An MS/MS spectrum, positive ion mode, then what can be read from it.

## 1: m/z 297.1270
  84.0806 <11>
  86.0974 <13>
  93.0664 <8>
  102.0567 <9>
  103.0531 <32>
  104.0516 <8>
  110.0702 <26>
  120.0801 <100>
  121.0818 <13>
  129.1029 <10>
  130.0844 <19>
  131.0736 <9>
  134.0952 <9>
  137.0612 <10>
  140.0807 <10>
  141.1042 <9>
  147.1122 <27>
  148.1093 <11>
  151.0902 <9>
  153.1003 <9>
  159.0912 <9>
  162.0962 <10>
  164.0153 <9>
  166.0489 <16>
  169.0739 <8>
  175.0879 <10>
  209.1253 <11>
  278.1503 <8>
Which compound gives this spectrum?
Best ion formula, uncertain: C14H21N2O3S+. Confidence 0.57. It comes off at 1.8 min.
Fragment ions: 84.0806 C5H10N+ | 93.0664 C2H9N2O2+ | 103.0531 C8H7+ (C6H14N2O3S lost) | 104.0516 C4H10NS+ (C10H11NO3 lost) | 120.0801 C8H10N+ (C6H11NO3S lost) | 134.0952 C9H12N+ (C5H9NO3S lost) | 147.1122 C6H15N2O2+ (C8H6OS lost) | 151.0902 C5H15N2OS+ (C9H6O2 lost) | 159.0912 C10H11N2+ (C4H10O3S lost) | 164.0153 C8H6NOS+ (C6H15NO2 lost) | 166.0489 C8H8NO3+ (C6H13NS lost)

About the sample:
Sample origin: Mus musculus
MS platform: impact
Study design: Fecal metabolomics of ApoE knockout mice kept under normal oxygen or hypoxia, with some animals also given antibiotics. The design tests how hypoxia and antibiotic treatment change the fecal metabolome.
Genotype: ApoE knockout
Material: feces
Title: ApoE-Knockout Mice Hypoxia Antibiotics
Keywords: Fecal, Mouse, Hypoxia
